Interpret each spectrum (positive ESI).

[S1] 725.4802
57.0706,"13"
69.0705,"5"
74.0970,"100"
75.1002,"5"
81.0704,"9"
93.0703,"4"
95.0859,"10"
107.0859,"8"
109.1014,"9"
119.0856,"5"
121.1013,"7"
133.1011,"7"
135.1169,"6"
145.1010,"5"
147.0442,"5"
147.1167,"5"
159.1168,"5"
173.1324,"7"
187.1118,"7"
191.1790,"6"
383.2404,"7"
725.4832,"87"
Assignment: By mass alone: 109.1014 C8H13+, 95.0859 C7H11+, 81.0704 C6H9+. No confident formula. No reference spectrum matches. Observed at 601 s.

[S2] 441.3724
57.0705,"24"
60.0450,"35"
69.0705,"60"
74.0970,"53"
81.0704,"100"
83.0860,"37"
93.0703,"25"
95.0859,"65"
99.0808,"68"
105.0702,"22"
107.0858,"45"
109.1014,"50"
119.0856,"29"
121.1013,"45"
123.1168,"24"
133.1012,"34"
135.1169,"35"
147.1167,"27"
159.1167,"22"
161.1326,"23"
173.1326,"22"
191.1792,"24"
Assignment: C30H49O2+; most likely C30H48O2 as [M+H]+. No structure assigned. Observed at 601 s.
Structure candidates for C30H48O2 [M+H]+, most likely first: Soyaspongenol C, CC1(C)C=CC2(C)CCC3(C)C(=CCC4C5(C)CCC(O)C(C)(CO)C5CCC43C)C2C1, p=0.08; betulone, C=C(C)C1CCC2(CO)CCC3(C)C(CCC4C5(C)CCC(=O)C(C)(C)C5CCC43C)C12, p=0.08; allobetulone, CC1(C)CCC23CCC4(C)C(CCC5C6(C)CCC(=O)C(C)(C)C6CCC54C)C2C1OC3, p=0.06; other, p=0.78

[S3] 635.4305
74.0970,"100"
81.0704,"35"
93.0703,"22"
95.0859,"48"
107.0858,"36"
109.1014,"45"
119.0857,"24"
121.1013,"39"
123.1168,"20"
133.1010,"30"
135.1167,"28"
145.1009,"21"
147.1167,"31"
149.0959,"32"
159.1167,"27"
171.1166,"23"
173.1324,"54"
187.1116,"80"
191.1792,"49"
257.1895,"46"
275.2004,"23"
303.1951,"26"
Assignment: By mass alone: 109.1014 C8H13+, 107.0858 C8H11+, 95.0859 C7H11+. No confident formula. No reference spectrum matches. Observed at 602 s.

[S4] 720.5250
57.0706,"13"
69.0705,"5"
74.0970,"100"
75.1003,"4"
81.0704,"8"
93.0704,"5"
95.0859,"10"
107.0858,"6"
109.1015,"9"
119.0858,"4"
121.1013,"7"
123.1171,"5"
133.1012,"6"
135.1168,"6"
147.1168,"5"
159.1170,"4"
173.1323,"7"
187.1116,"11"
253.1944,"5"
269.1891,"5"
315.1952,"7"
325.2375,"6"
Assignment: By mass alone: 109.1015 C8H13+, 107.0858 C8H11+, 95.0859 C7H11+. No confident formula. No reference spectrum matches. Observed at 602 s.

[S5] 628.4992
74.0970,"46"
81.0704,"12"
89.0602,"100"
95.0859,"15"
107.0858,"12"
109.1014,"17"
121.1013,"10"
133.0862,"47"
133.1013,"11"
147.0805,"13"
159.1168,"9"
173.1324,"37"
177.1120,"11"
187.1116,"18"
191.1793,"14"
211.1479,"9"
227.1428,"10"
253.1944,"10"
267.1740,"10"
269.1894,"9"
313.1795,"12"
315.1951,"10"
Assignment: Ion formula probably C32H70NO10+. Observed at 602 s.

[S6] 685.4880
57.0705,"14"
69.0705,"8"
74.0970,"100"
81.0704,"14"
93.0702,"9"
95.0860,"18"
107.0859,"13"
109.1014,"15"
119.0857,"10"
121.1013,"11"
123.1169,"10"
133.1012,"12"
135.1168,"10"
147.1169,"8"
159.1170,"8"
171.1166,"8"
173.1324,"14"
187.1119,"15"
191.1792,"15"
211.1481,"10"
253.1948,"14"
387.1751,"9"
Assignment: By mass alone: 109.1014 C8H13+, 95.0860 C7H11+, 81.0704 C6H9+. No confident formula. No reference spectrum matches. Observed at 602 s.

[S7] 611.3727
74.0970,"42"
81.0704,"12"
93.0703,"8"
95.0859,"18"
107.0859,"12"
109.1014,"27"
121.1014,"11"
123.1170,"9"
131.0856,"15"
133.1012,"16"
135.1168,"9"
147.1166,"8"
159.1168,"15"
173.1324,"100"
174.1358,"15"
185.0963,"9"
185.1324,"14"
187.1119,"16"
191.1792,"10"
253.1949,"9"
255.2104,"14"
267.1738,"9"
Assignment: By mass alone: 109.1014 C8H13+, 95.0859 C7H11+, 81.0704 C6H9+. No confident formula. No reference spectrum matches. Observed at 602 s.

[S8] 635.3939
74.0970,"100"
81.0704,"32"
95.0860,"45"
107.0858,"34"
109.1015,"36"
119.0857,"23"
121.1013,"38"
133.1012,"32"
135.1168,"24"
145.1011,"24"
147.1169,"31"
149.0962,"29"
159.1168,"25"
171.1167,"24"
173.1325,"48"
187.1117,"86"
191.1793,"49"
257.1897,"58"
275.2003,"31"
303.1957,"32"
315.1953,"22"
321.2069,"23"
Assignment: By mass alone: 109.1015 C8H13+, 107.0858 C8H11+, 95.0860 C7H11+. No confident formula. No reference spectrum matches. Observed at 603 s.

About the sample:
Source given for the study: environmental samples
Instrument: Q Exactive HF
Preparation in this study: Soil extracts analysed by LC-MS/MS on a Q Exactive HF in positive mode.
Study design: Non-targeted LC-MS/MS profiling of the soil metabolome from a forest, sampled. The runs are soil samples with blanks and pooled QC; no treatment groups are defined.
Setting: forest
Material: forest soil
Method: positive mode LC-MS/MS, Q Exactive HF
Data set: Tuebingen Forest Soil Meta-Metabolome
